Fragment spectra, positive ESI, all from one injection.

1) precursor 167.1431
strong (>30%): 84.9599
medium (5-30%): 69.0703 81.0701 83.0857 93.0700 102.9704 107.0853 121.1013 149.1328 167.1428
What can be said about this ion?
Composition C11H19O+; not identified further. Much of the strong signal is not assigned to this ion. Retention 5.4 min.

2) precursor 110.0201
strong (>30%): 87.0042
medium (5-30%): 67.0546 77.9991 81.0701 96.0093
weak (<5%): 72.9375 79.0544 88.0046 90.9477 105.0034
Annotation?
Unassigned. Retention 5.4 min.

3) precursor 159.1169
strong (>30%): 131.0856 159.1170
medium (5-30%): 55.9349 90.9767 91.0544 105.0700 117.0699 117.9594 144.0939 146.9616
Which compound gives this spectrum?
Composition C12H15+; not identified further. This scan alone may not settle the call. (p = 0.94). Retention 5.4 min.
Annotated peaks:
- 91.0544 C7H7+ (loss of C5H8)
- 105.0700 C8H9+ (loss of C4H6)
- 117.0699 C9H9+ (loss of C3H6)
- 131.0856 C10H11+ (loss of C2H4)
- 144.0939 C11H12+•
- 159.1170 C12H15+ precursor

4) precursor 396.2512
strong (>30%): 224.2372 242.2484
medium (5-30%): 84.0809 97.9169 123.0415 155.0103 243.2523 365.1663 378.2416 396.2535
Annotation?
C18H39NO6P+; most likely C18H38NO6P as [M+H]+. No structure assigned. (p = 0.79). Retention 5.4 min.
Annotated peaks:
- 84.0809 C5H10N+
- 155.0103 C3H8O5P+
- 224.2372 C15H30N+
- 242.2484 C15H32NO+
- 378.2416 C18H37NO5P+ (loss of H2O)
- 396.2535 C18H39NO6P+ precursor

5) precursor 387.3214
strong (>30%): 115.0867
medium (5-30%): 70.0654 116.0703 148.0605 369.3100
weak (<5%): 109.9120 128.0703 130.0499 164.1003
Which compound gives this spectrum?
Tentatively 3-hydroxyhexadecanoyl ornithine, CCCCCCCCCCCCCC(O)CC(=O)NC(CCCN)C(=O)O or a related isomer (C21H42N2O4, [M+H]+). Class: Carboxylic acids and derivatives. (p = 0.55). Retention 5.5 min.
Chance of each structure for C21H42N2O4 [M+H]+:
- 3-hydroxyhexadecanoyl ornithine, CCCCCCCCCCCCCC(O)CC(=O)NC(CCCN)C(=O)O (55%)
- something else (45%)
Annotated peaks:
- 70.0654 C4H8N+
- 115.0867 C5H11N2O+
- 116.0703 C5H10NO2+
- 130.0499 C5H8NO3+
- 148.0605 C5H10NO4+

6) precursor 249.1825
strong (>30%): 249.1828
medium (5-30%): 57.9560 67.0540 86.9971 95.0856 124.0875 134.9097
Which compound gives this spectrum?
C14H26NaO2+; most likely C14H26O2 as [M+Na]+. No structure assigned. This ion alone may not settle the call. (p = 0.87). Retention 5.5 min.
Annotated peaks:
- 67.0540 C5H7+
- 95.0856 C7H11+
- 249.1828 C14H26NaO2+ precursor

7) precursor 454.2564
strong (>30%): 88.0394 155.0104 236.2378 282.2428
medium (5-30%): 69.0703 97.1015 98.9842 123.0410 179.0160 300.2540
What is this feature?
A weak lead: LPS O-14:1, C20H40NO8P, [M+H]+. (p = 0.81). Retention 5.6 min.
Annotated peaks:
- 69.0703 C5H9+
- 88.0394 C3H6NO2+
- 97.1015 C7H13+
- 98.9842 H4O4P+
- 155.0104 C3H8O5P+
- 236.2378 C16H30N+
- 282.2428 C17H32NO2+
- 300.2540 C17H34NO3+

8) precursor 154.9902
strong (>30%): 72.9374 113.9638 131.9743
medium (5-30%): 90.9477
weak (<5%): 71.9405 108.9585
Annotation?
Reads as inorganic or metal-containing ion. (p = 0.80). Retention 5.7 min.

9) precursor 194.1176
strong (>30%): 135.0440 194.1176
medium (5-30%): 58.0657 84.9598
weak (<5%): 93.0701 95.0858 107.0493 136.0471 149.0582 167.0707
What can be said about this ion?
Tentatively (4-carboxyphenyl)methyl-trimethylazanium, C[N+](C)(C)Cc1ccc(C(=O)O)cc1 (C11H16NO2, [M]+). (p = 0.56). Retention 5.7 min.
Chance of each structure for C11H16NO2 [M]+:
- (4-carboxyphenyl)methyl-trimethylazanium, C[N+](C)(C)Cc1ccc(C(=O)O)cc1 (56%)
- (3-carboxyphenyl)methyl-trimethylazanium, C[N+](C)(C)Cc1cccc(C(=O)O)c1 (6%)
- something else (38%)
Annotated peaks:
- 58.0657 C3H8N+
- 107.0493 C7H7O+ (loss of C4H9NO)
- 135.0440 C8H7O2+ (loss of C3H9N)
- 194.1176 C11H16NO2+ precursor

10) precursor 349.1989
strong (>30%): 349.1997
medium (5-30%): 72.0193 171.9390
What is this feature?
Best ion formula, uncertain: C18H30NaO5+. This ion alone may not settle the call. Retention 5.9 min.

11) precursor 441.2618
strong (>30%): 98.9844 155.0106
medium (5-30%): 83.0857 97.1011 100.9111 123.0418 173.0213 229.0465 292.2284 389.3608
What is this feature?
A weak lead: LPG O-14:1, C20H41O8P, [M+H]+. (p = 0.62). Retention 5.9 min.
Annotated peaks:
- 83.0857 C6H11+
- 97.1011 C7H13+
- 98.9844 H4O4P+
- 155.0106 C3H8O5P+
- 173.0213 C3H10O6P+
- 229.0465 C6H14O7P+

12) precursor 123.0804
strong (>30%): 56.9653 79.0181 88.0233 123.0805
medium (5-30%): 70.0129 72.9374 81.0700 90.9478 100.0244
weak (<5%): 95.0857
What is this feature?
C8H11O+; most likely C8H10O as [M+H]+. No structure assigned. Retention 5.9 min.

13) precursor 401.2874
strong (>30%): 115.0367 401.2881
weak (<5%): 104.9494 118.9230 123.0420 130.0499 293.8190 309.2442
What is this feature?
C20H42NaO6+; most likely C20H42O6 as [M+Na]+. No structure assigned. This scan alone may not settle the call. (p = 0.80). Retention 6.0 min.
Annotated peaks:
- 115.0367 C3H8NaO3+
- 401.2881 C20H42NaO6+ precursor

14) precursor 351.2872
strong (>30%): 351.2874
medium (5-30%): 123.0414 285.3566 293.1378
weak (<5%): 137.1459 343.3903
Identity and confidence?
Best ion formula, uncertain: C20H40NaO3+. Retention 6.1 min.

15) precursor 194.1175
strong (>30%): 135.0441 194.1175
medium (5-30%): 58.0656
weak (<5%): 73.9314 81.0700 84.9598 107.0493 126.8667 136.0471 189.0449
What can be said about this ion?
Tentatively (4-carboxyphenyl)methyl-trimethylazanium, C[N+](C)(C)Cc1ccc(C(=O)O)cc1 (C11H16NO2, [M]+). (p = 0.57). Retention 6.2 min.
Chance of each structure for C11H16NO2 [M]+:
- (4-carboxyphenyl)methyl-trimethylazanium, C[N+](C)(C)Cc1ccc(C(=O)O)cc1 (57%)
- (3-carboxyphenyl)methyl-trimethylazanium, C[N+](C)(C)Cc1cccc(C(=O)O)c1 (6%)
- something else (37%)
Annotated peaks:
- 58.0656 C3H8N+
- 107.0493 C7H7O+ (loss of C4H9NO)
- 135.0441 C8H7O2+ (loss of C3H9N)
- 194.1175 C11H16NO2+ precursor

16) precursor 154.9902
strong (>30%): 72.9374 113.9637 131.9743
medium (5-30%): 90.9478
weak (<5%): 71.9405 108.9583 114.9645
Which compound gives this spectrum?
Reads as inorganic or metal-containing ion. (p = 0.80). Retention 6.2 min.

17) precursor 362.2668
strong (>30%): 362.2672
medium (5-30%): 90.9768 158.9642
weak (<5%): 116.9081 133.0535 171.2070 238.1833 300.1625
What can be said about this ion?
Composition C20H37NNaO3+; not identified further. This ion alone may not settle the call. Retention 6.4 min.

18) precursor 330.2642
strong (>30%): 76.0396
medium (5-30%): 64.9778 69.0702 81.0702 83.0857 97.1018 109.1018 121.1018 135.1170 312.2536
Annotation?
Tentatively 3-hydroxyhexadecanoyl glycine, CCCCCCCCCCCCCC(O)CC(=O)NCC(=O)O or a related isomer (C18H35NO4, [M+H]+). Class: Carboxylic acids and derivatives. (p = 0.60). Retention 6.4 min.
Chance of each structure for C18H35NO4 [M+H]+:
- 3-hydroxyhexadecanoyl glycine, CCCCCCCCCCCCCC(O)CC(=O)NCC(=O)O (60%)
- CCCCCCCCCC(O)CCCCCC(=O)NCC(=O)O (in silico) (3%)
- something else (37%)
Annotated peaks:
- 69.0702 C5H9+
- 76.0396 C2H6NO2+
- 81.0702 C6H9+
- 83.0857 C6H11+
- 97.1018 C7H13+
- 109.1018 C8H13+
- 121.1018 C9H13+
- 135.1170 C10H15+
- 312.2536 C18H34NO3+ (loss of H2O)

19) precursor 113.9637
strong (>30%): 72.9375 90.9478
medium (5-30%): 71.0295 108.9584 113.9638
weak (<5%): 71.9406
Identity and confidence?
Probably not a sample metabolite as such: iron adduct ion, FeC2H4NO+. (p = 0.97). Retention 6.4 min.

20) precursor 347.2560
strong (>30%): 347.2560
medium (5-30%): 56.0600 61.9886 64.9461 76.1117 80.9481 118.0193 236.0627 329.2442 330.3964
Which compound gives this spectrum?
Best ion formula, uncertain: C20H36NaO3+. This scan alone may not settle the call. Retention 6.4 min.

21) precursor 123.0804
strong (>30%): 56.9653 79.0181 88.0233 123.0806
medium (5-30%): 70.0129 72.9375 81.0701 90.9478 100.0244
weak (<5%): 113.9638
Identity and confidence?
C8H11O+; most likely C8H10O as [M+H]+. No structure assigned. Retention 6.4 min.

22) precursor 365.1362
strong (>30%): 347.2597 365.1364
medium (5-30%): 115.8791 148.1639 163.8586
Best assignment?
Best ion formula, uncertain: C20H22NaO5+. This scan alone may not settle the call. Retention 6.5 min.

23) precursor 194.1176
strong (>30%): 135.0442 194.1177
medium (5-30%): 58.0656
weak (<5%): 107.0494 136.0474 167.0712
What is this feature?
Tentatively (4-carboxyphenyl)methyl-trimethylazanium, C[N+](C)(C)Cc1ccc(C(=O)O)cc1 (C11H16NO2, [M]+). (p = 0.58). Retention 6.7 min.
Chance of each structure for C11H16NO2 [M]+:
- (4-carboxyphenyl)methyl-trimethylazanium, C[N+](C)(C)Cc1ccc(C(=O)O)cc1 (58%)
- (3-carboxyphenyl)methyl-trimethylazanium, C[N+](C)(C)Cc1cccc(C(=O)O)c1 (6%)
- something else (36%)
Annotated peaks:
- 58.0656 C3H8N+
- 107.0494 C7H7O+ (loss of C4H9NO)
- 135.0442 C8H7O2+ (loss of C3H9N)
- 194.1177 C11H16NO2+ precursor

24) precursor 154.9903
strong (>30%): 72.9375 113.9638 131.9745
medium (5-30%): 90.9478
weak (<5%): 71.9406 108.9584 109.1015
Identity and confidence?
Reads as inorganic or metal-containing ion. (p = 0.80). Retention 6.7 min.

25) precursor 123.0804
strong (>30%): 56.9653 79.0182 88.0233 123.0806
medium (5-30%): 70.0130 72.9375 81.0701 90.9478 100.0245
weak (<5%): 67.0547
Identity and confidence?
C8H11O+; most likely C8H10O as [M+H]+. No structure assigned. Retention 6.9 min.

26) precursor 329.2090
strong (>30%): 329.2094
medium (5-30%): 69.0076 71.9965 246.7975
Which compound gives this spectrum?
Composition C19H30NaO3+; not identified further. This ion alone may not settle the call. Retention 7.0 min.

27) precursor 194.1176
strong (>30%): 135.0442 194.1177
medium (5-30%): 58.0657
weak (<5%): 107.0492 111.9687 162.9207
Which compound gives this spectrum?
Tentatively (4-carboxyphenyl)methyl-trimethylazanium, C[N+](C)(C)Cc1ccc(C(=O)O)cc1 (C11H16NO2, [M]+). (p = 0.58). Retention 7.2 min.
Chance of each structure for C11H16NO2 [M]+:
- (4-carboxyphenyl)methyl-trimethylazanium, C[N+](C)(C)Cc1ccc(C(=O)O)cc1 (58%)
- (3-carboxyphenyl)methyl-trimethylazanium, C[N+](C)(C)Cc1cccc(C(=O)O)c1 (6%)
- something else (36%)
Annotated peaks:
- 58.0657 C3H8N+
- 107.0492 C7H7O+ (loss of C4H9NO)
- 135.0442 C8H7O2+ (loss of C3H9N)
- 194.1177 C11H16NO2+ precursor

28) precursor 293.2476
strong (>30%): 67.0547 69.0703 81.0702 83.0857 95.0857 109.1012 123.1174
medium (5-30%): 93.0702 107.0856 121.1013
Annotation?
A weak lead: FA 18:3 methyl ester, C19H32O2, [M+H]+. (p = 0.57). Retention 7.2 min.
Annotated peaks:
- 67.0547 C5H7+
- 69.0703 C5H9+
- 81.0702 C6H9+
- 83.0857 C6H11+
- 93.0702 C7H9+
- 95.0857 C7H11+
- 107.0856 C8H11+
- 109.1012 C8H13+
- 121.1013 C9H13+
- 123.1174 C9H15+

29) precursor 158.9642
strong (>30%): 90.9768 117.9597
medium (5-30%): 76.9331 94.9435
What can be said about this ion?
Reads as inorganic or metal-containing ion. (p = 0.80). Retention 7.3 min.

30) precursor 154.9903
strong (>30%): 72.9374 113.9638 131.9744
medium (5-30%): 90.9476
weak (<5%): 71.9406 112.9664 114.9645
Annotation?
Reads as inorganic or metal-containing ion. (p = 0.80). Retention 7.3 min.

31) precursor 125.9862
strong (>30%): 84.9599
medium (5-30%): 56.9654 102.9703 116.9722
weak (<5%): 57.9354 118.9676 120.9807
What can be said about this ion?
Reads as inorganic or metal-containing ion. (p = 0.80). Retention 7.4 min.

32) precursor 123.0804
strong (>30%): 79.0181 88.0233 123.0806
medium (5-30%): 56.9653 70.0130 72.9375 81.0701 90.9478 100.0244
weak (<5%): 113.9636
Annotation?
C8H11O+; most likely C8H10O as [M+H]+. No structure assigned. Retention 7.5 min.

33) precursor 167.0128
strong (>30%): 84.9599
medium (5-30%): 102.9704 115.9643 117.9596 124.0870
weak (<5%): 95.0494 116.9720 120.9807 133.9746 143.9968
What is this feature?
Reads as inorganic or metal-containing ion. (p = 0.80). Retention 7.5 min.

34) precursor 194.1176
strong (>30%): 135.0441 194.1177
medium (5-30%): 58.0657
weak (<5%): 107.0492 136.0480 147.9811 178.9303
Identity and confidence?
Tentatively (4-carboxyphenyl)methyl-trimethylazanium, C[N+](C)(C)Cc1ccc(C(=O)O)cc1 (C11H16NO2, [M]+). (p = 0.58). Retention 7.7 min.
Chance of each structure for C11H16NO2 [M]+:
- (4-carboxyphenyl)methyl-trimethylazanium, C[N+](C)(C)Cc1ccc(C(=O)O)cc1 (58%)
- (3-carboxyphenyl)methyl-trimethylazanium, C[N+](C)(C)Cc1cccc(C(=O)O)c1 (6%)
- something else (36%)
Annotated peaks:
- 58.0657 C3H8N+
- 107.0492 C7H7O+ (loss of C4H9NO)
- 135.0441 C8H7O2+ (loss of C3H9N)
- 194.1177 C11H16NO2+ precursor

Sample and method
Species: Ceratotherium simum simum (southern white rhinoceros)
Mass spectrometer: Q Exactive
Material: feces
Sex: female
Method: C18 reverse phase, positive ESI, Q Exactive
Health: healthy
Latitude and longitude as deposited: 32.88 N, 117.23 W
Extract: methanol-water (1:1)
Setting: zoo
Study: SD Zoo - Rhino fecal samples 2019
